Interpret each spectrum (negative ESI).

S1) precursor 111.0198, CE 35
67.030 = 1.000 C3H3N2- loss of CO2, 97.947 = 0.267, 111.020 = 0.686 C4H3N2O2- (precursor)
Annotation: Ion C4H3N2O2-, likely [M-H]- of C4H4N2O2; structure open. A better scan would help confirm this. Confidence 0.91. The spectrum may be mixed. Eluted at 3.0 min.
Chance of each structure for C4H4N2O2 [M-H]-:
  0.23 Uracil, O=c1cc[nH]c(=O)[nH]1
  0.08 3H-imidazole-4-carboxylic acid, O=C(O)c1c[nH]cn1
  0.06 1H-pyrazole-5-carboxylic acid, O=C(O)c1cc[nH]n1
  0.63 something else

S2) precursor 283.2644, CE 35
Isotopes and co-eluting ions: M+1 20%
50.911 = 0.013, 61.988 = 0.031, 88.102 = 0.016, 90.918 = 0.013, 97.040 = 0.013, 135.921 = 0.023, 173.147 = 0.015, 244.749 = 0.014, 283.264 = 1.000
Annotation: Tentative composition C18H35O2-. Eluted at 3.0 min.

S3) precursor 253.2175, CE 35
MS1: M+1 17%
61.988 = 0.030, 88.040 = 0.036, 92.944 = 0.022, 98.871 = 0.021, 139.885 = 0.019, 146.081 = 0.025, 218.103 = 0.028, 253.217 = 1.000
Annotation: Tentative composition C16H29O2-. Possibly formed in the source. Eluted at 3.0 min.

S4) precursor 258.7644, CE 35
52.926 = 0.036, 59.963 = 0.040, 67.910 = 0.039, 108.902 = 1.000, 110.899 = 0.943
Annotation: Reads as inorganic or metal-containing ion. Confidence 0.80. Eluted at 3.0 min.

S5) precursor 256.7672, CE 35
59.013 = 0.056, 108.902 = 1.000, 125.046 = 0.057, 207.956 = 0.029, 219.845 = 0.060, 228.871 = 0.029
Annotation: Reads as inorganic or metal-containing ion. Confidence 0.80. The spectrum may be mixed. Eluted at 3.0 min.

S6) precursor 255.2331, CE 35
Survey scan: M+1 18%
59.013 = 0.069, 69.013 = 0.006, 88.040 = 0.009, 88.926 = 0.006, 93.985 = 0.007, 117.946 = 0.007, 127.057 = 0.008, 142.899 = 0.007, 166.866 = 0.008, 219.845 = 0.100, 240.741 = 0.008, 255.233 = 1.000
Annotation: Tentative composition C16H31O2-. Possibly formed in the source. Eluted at 3.0 min.

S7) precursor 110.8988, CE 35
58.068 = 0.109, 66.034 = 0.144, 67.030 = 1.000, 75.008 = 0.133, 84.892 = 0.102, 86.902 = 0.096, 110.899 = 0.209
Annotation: Reads as inorganic or metal-containing ion. A better scan would help confirm this. Confidence 0.78. Eluted at 3.0 min.

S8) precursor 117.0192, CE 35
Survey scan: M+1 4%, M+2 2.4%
59.013 = 0.129 C2H3O2- loss of C2H2O2, 73.029 = 1.000 C3H5O2- loss of CO2, 75.008 = 0.054 C2H3O3- loss of C2H2O, 81.012 = 0.018, 99.008 = 0.051 C4H3O3- loss of H2O, 99.925 = 0.435, 105.140 = 0.016, 117.019 = 0.140 C4H5O4- (precursor)
Annotation: [M-H]- of C4H6O4; best candidate, uncertain: Succinic acid, O=C(O)CCC(=O)O. Confidence 0.63. Eluted at 3.1 min.
Chance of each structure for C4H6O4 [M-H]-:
  0.63 Succinic acid, O=C(O)CCC(=O)O
  0.37 something else

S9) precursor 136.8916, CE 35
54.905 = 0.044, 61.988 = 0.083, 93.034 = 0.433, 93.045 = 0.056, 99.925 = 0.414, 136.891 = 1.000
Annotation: Formula: undetermined. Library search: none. Eluted at 3.1 min.

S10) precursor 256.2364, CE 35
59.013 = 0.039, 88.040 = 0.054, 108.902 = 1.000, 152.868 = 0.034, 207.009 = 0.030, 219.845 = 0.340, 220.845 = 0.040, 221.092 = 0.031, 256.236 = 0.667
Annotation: Ion formula C16H31O2-; adduct and structure open. The selected precursor is its M+1 isotope peak. The spectrum may be mixed. Eluted at 3.1 min.

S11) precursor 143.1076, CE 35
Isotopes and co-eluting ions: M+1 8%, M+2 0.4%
59.014 = 1.000 C2H3O2- loss of C6H12, 60.017 = 0.020, 73.008 = 0.023, 128.958 = 0.021, 143.107 = 0.524 C8H15O2- (precursor)
Annotation: Ion C8H15O2-, likely [M-H]- of C8H16O2; structure open. Confidence 0.74. Eluted at 3.1 min.
Chance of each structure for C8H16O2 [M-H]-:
  0.25 Hexyl acetate, CCCCCCOC(C)=O
  0.75 something else

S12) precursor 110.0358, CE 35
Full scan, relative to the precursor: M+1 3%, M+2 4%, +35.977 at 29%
55.001 = 0.070, 56.949 = 0.075, 66.034 = 0.107, 67.030 = 1.000 C3H3N2- loss of HNCO, 82.991 = 0.055, 110.036 = 0.374 C4H4N3O- (precursor)
Annotation: Ion C4H4N3O-, likely [M-H]- of C4H5N3O; structure open. A better scan would help confirm this. Confidence 0.90. Eluted at 3.1 min.
Chance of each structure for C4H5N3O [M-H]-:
  0.13 Cytosine, N=c1ccnc(O)[nH]1
  0.06 Isocytosine, Nc1nc(=O)cc[nH]1
  0.81 something else

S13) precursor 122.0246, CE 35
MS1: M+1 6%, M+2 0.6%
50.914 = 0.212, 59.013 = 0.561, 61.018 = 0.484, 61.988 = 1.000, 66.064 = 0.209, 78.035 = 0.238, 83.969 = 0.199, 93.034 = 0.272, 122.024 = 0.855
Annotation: Tentative composition C6H4NO2-. A better scan would help confirm this. Eluted at 3.1 min.

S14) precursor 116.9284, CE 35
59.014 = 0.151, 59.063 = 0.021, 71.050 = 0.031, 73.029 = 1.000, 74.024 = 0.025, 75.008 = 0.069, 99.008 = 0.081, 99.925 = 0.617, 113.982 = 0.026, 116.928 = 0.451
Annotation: Formula: undetermined. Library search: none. The spectrum may be mixed. Eluted at 3.1 min.

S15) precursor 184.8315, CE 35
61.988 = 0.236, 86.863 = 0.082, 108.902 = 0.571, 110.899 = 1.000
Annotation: Reads as inorganic or metal-containing ion. A better scan would help confirm this. Confidence 0.78. Eluted at 3.1 min.

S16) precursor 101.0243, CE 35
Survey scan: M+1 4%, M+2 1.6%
50.967 = 0.074, 59.014 = 1.000 C2H3O2- loss of C2H2O, 93.059 = 0.087, 101.024 = 0.114 C4H5O3- (precursor)
Annotation: Tentative composition C4H5O3-. Confidence 0.89. Eluted at 3.1 min.

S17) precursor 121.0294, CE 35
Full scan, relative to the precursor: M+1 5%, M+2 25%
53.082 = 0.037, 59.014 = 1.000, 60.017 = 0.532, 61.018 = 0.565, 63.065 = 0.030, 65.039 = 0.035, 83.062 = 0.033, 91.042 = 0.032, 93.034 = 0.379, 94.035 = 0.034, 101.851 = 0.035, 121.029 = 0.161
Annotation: Ion C7H5O2-, likely [M-H]- of C7H6O2; structure open. Eluted at 3.1 min.

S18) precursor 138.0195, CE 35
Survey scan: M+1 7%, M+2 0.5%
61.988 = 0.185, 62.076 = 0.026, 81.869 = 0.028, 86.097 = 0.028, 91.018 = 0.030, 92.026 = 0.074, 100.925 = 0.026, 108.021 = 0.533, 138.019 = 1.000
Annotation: Ion formula C6H4NO3-; adduct and structure open. Eluted at 3.1 min.

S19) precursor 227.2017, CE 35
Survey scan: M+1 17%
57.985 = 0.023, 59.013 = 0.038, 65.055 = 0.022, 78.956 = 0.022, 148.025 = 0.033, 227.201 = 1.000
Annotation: Ion C14H27O2-, likely [M-H]- of C14H28O2; structure open. Eluted at 3.1 min.

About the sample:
Organism or sample type: Vibrio cholerae
MS platform: Thermo Fusion Orbitrap
Study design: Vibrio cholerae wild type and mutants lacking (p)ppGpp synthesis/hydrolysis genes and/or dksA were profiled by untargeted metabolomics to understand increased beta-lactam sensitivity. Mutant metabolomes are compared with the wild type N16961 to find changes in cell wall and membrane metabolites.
Method: hilic neg
Material: bacterial cells
Strain: N16961 background
Run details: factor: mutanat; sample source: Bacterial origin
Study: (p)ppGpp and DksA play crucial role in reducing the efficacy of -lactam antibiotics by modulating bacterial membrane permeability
